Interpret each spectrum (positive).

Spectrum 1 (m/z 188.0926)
66.0351:86[C4H4N+] 67.0299:874[C3H3N2+] 80.0384:229 80.0508:97[C5H6N+] 81.0461:75[C4H5N2+] 94.0536:74 105.0458:71[C6H5N2+] 106.0416:242[C5H4N3+] 107.0619:209[C6H7N2+] 108.0568:88[C5H6N3+] 120.0560:532[C6H6N3+] 121.0652:999 122.0726:92[C6H8N3+] 123.0556:574 141.0677:741 145.0530:76 146.0603:279 146.0730:251[C8H8N3+] 147.0683:612[C7H7N4+] 147.0787:115 148.0641:109 148.0760:338 148.0888:325[C8H10N3+] 149.0605:349 149.0720:71 149.0841:484[C7H9N4+] 161.0844:102 188.0947:195[precursor]
ID: Best ion formula, uncertain: C9H10N5+. Confidence 0.73. RT = 748 s

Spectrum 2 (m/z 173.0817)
66.0351:42[C4H4N+] 67.0302:67[C3H3N2+] 72.0422:42 72.0451:204 80.0505:89[C5H6N+] 81.0460:37[C4H5N2+] 83.0618:353 83.0871:45 89.0717:256 91.0297:421[C5H3N2+] 92.0258:150[C4H2N3+] 93.0453:253[C5H5N2+] 105.0463:213[C6H5N2+] 106.0412:46[C5H4N3+] 107.0618:117[C6H7N2+] 108.0567:43[C5H6N3+] 111.0569:206 132.0558:898[C7H6N3+] 133.0531:91 133.0651:421 134.0620:63 134.0714:493[C7H8N3+] 135.0708:38 135.0808:187 146.0729:119[C8H8N3+] 150.0687:151 171.1496:345 173.0822:999[precursor]
ID: Best ion formula, uncertain: C9H9N4+. Another ion of the same compound would help confirm this. Confidence 0.87. RT = 750 s

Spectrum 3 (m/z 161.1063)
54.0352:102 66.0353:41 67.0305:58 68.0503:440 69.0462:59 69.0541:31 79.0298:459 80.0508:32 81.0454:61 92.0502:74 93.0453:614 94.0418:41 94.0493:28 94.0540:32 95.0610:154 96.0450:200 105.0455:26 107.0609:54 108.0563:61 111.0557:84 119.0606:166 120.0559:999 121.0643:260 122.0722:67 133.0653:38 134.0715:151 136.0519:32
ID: Neutral losses: C3H6 to 119.0606, C5H8 to 93.0453. Fragments with one fitting formula: 95.0610 C5H7N2+, 92.0502 C6H6N+, 81.0454 C4H5N2+, 69.0462 C3H5N2+, 68.0503 C4H6N+, 67.0305 C3H3N2+, 54.0352 C3H4N+. No formula scored well. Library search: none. RT = 750 s

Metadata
Source given for the study: Law enforcement seizures, Powder
Study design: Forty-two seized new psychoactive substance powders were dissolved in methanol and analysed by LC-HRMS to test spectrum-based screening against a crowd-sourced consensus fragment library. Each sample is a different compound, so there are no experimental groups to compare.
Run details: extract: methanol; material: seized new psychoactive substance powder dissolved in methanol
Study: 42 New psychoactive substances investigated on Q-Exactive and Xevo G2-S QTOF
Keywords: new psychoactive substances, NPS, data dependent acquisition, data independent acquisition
